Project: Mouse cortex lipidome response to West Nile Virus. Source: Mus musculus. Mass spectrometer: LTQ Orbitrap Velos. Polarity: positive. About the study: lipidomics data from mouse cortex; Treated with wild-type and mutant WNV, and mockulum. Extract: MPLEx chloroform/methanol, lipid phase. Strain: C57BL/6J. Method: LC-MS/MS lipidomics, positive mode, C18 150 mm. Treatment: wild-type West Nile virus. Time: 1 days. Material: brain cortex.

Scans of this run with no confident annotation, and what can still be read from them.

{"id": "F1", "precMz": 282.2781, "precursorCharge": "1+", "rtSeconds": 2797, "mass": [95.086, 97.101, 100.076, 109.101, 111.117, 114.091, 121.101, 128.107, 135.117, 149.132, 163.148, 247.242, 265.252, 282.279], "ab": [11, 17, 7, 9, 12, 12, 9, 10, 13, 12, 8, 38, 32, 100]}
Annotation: Precursor loses NH3 to 265.252, H2O + NH3 to 247.242. A weak lead: FA 18:1 amide, C18H35NO, [M+H]+.

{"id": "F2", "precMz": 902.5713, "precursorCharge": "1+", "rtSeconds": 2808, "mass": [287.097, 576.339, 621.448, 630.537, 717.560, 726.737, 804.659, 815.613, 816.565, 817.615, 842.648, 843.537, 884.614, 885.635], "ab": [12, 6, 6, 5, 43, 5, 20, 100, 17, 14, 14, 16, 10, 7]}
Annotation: Tentative composition C47H85NO13P+. This scan alone may not settle the call.

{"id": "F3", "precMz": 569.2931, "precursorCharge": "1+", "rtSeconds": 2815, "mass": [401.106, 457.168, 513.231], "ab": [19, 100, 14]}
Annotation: Precursor loses C4H8 to 513.231. Formula candidates: C29H45O11+ (score 0.68, explains 100%). The first would be C29H44O11 as [M+H]+.

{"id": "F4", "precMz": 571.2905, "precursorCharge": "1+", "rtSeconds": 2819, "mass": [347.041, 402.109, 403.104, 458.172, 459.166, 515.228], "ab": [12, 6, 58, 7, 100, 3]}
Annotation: Tentatively Belfosdil, CCCCOP(=O)(CC(CCOc1ccccc1)CP(=O)(OCCCC)OCCCC)OCCCC (C27H50O7P2, [M+Na]+). Likely class: Organic phosphonic acids and derivatives.
Chance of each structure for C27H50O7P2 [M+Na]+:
Belfosdil, CCCCOP(=O)(CC(CCOc1ccccc1)CP(=O)(OCCCC)OCCCC)OCCCC, p=57%
other, p=43%

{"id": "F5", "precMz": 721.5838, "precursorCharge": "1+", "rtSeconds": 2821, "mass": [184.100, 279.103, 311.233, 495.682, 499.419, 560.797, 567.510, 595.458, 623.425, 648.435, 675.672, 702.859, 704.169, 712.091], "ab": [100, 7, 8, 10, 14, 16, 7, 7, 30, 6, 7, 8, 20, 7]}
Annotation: Tentative composition C39H82N2O7P+. This scan alone may not settle the call.

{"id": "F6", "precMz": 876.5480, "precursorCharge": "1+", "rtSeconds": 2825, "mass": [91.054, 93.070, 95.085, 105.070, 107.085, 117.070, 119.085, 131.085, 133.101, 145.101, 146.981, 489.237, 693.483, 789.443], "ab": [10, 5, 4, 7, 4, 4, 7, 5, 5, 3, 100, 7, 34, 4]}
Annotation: Fragments with one fitting formula: 131.085 C10H11+, 119.085 C9H11+, 105.070 C8H9+, 93.070 C7H9+, 91.054 C7H7+.

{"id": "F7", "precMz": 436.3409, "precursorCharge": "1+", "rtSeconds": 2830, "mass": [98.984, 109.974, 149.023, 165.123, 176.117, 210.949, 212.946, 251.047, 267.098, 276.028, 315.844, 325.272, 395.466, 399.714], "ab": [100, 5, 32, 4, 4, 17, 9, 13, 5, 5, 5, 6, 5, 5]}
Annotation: Tentative composition C26H46NO4+. Much of the strong signal is not assigned to this ion.

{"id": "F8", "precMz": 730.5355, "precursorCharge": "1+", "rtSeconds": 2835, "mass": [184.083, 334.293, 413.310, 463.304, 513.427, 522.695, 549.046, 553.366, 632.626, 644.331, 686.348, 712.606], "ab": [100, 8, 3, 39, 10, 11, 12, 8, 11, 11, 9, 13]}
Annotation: Ion formula C40H77NO8P+; adduct and structure open. This scan alone may not settle the call.

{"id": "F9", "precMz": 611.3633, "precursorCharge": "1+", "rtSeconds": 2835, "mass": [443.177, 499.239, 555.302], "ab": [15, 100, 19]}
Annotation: Precursor loses C4H8 to 555.302. Tentative composition C40H52O3P+. Likely class: Benzene and substituted derivatives.
Chance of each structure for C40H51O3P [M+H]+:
CC(C)(C)c1ccc(OP(Oc2ccc(-c3ccccc3)cc2)Oc2ccc(C(C)(C)C)cc2C(C)(C)C)c(C(C)(C)C)c1 (in silico), p=10%
other, p=90%

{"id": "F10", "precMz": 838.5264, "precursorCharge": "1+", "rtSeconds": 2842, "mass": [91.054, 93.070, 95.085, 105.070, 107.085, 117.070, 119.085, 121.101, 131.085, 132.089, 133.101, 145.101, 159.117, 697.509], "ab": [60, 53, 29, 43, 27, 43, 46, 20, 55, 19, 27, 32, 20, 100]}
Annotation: Precursor loses C2H8NO4P to 697.509. Ion formula C49H75NO8P+; adduct and structure open. Likely class: Glycerophospholipids. What was isolated is the M+2 isotope of that ion.

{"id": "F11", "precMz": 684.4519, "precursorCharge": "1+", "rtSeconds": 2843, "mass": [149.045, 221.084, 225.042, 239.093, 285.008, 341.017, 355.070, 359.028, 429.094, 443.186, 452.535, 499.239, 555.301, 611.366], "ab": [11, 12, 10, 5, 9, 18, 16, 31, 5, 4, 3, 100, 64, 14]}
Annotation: Likely siloxane background ion.

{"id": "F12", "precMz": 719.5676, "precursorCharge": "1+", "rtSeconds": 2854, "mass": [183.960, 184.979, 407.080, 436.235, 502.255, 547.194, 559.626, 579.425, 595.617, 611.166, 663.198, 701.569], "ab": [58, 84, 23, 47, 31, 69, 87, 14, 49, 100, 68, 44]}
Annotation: Tentative composition C39H80N2O7P+. This scan alone may not settle the call.

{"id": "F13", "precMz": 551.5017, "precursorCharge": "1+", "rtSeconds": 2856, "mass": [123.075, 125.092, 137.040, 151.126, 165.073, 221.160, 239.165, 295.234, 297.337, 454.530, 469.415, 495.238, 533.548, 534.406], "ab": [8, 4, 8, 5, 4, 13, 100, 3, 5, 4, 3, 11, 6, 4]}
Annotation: Ion formula C35H67O4+; adduct and structure open. Likely class: Glycerolipids. This scan alone may not settle the call.

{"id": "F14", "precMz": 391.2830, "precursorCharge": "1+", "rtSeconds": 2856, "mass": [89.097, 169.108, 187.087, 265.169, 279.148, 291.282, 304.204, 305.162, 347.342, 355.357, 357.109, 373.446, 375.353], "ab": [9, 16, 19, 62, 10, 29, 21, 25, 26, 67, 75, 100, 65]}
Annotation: Tentative composition C24H39O4+. This scan alone may not settle the call.

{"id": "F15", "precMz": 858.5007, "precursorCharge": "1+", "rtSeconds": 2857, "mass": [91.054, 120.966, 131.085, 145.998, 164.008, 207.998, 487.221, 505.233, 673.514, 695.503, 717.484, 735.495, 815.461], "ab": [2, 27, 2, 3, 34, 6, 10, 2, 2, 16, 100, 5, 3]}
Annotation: Precursor loses C2H8NO4P to 717.484. Probably PE 44:12, C49H74NO8P, as [M+Na]+.

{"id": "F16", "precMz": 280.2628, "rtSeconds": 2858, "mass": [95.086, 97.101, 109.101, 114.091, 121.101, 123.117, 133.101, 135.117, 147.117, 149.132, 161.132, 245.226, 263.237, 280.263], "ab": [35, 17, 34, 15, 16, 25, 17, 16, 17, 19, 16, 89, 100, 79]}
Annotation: Precursor loses NH3 to 263.237, H2O + NH3 to 245.226. C18H34NO+; most likely C18H33NO as [M+H]+. No structure assigned. Likely class: Fatty Acyls.

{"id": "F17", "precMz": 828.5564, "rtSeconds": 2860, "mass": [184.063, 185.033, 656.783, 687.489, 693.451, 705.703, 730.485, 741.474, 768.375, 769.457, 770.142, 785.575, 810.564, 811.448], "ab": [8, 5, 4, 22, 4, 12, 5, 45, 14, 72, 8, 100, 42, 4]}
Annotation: Tentative composition C41H83NO13P+. This ion alone may not settle the call. Much of the strong signal is not assigned to this ion.

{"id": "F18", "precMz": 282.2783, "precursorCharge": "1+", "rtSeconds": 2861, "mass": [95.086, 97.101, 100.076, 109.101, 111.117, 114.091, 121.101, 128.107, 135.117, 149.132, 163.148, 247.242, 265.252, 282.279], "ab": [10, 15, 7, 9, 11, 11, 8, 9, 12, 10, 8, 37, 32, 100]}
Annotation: Precursor loses NH3 to 265.252, H2O + NH3 to 247.242. A weak lead: FA 18:1 amide, C18H35NO, [M+H]+.

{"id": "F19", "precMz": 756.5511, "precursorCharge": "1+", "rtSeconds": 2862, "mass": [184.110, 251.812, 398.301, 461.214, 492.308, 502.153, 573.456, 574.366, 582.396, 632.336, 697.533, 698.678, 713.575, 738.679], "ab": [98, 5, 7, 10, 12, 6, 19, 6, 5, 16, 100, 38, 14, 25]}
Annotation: Tentative composition C42H79NO8P+. This scan alone may not settle the call.

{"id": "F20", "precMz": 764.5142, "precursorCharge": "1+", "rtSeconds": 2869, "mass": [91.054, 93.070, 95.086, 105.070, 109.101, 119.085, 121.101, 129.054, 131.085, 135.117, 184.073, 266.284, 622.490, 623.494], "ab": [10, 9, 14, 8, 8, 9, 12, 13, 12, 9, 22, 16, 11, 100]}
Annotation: Fragments with one fitting formula: 131.085 C10H11+, 129.054 C6H9O3+, 121.101 C9H13+, 95.086 C7H11+, 91.054 C7H7+.

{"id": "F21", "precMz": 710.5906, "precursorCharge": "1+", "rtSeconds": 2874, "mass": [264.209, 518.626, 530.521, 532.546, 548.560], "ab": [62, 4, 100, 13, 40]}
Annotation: Ion formula C42H80NO7+; adduct and structure open. This scan alone may not settle the call.

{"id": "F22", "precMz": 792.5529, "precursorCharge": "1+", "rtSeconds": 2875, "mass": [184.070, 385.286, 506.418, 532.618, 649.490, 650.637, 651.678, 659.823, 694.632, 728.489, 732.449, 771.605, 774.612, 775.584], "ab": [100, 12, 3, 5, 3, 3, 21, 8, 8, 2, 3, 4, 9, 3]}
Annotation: Tentative composition C45H79NO8P+.

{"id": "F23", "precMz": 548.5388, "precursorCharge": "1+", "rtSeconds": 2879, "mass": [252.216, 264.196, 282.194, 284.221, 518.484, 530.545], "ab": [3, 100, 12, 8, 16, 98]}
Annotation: Tentative composition C36H70NO2+. Much of the strong signal is not assigned to this ion.

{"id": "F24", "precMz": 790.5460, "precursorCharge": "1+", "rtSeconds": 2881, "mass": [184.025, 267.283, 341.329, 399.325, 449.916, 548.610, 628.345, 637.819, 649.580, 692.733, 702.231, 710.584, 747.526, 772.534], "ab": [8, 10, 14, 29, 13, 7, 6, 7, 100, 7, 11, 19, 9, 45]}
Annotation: A weak lead: SHexCer 36:1;O2, C42H81NO11S, [M+H-H2O]+. This scan alone may not settle the call.

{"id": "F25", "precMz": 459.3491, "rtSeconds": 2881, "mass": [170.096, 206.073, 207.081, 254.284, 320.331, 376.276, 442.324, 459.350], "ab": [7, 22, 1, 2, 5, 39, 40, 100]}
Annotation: Precursor loses NH3 to 442.324. Tentative composition C29H48ClN2+.

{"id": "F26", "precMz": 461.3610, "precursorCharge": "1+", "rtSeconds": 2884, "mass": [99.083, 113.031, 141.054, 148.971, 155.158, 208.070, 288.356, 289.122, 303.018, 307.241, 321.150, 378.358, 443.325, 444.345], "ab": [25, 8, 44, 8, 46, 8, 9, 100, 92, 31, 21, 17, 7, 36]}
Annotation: Ion formula C29H49O4+; adduct and structure open. This scan alone may not settle the call. Much of the strong signal is not assigned to this ion.

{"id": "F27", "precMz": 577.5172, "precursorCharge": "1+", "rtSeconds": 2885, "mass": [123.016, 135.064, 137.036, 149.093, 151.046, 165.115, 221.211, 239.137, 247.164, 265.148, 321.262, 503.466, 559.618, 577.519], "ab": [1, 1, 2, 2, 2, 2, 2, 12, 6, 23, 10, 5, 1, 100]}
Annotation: Ion formula C37H69O4+; adduct and structure open. This scan alone may not settle the call.

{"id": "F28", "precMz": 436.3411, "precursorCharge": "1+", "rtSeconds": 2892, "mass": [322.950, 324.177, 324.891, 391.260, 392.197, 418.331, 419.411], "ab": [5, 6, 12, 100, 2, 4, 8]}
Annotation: Tentative composition C26H46NO4+. Much of the strong signal is not assigned to this ion.

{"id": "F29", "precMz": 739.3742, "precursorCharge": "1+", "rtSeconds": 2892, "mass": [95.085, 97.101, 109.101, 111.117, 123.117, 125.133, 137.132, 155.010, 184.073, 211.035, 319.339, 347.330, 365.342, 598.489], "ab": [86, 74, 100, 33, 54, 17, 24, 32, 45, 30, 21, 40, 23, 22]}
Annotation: Fragments with one fitting formula: 123.117 C9H15+, 111.117 C8H15+, 109.101 C8H13+, 97.101 C7H13+, 95.085 C7H11+.
